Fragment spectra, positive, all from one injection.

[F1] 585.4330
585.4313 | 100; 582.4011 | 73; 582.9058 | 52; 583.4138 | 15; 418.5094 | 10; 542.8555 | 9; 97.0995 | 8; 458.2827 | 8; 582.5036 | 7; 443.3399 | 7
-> Best ion formula, uncertain: C31H62NaO8+. This scan alone may not settle the call. Some main peaks are unassigned, so the spectrum may be mixed. Observed at 513 s.

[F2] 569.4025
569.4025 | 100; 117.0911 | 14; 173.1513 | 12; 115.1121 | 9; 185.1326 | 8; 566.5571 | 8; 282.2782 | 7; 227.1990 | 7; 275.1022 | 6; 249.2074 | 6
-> Best ion formula, uncertain: C30H58NaO8+. This scan alone may not settle the call. Observed at 511 s.

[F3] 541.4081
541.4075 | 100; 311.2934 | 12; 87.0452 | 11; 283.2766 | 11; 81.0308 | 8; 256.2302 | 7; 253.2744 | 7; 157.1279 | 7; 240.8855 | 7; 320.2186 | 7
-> Best ion formula, uncertain: C29H58NaO7+. This ion alone may not settle the call. Observed at 514 s.

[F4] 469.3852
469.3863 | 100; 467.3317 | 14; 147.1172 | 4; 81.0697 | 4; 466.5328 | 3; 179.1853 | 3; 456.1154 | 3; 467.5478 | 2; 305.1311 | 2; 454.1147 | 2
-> Best ion formula, uncertain: C26H54NaO5+. This ion alone may not settle the call. Observed at 512 s.

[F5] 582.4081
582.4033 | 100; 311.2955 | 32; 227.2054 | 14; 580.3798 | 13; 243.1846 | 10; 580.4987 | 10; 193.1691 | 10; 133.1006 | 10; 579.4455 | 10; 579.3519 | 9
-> Small ions: 133.1006 C10H13+. Observed at 513 s.

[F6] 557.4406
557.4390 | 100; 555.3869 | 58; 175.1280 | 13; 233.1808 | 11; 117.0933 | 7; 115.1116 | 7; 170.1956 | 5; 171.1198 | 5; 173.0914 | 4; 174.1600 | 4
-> Best ion formula, uncertain: C30H62NaO7+. This ion alone may not settle the call. Observed at 511 s.

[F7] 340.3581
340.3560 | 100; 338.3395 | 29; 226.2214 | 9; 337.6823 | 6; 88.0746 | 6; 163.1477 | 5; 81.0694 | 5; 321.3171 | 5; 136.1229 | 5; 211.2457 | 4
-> Composition C22H46NO+; not identified further. This scan alone may not settle the call. Observed at 513 s.

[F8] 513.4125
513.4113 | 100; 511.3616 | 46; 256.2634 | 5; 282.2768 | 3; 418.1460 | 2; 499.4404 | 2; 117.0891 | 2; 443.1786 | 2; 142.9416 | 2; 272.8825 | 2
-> Best ion formula, uncertain: C28H58NaO6+. This ion alone may not settle the call. Observed at 511 s.

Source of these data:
Organism or sample type: Homo sapiens
Instrument: maXis impact HD
Preparation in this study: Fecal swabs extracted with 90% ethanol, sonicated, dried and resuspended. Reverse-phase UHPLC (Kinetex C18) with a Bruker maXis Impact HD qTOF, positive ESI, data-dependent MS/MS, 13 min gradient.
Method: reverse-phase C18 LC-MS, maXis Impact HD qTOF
Material: stool (fecal swab)
Extract: 90% ethanol-water
Dataset: American Gut Phase 1 - Metabolomics
MassIVE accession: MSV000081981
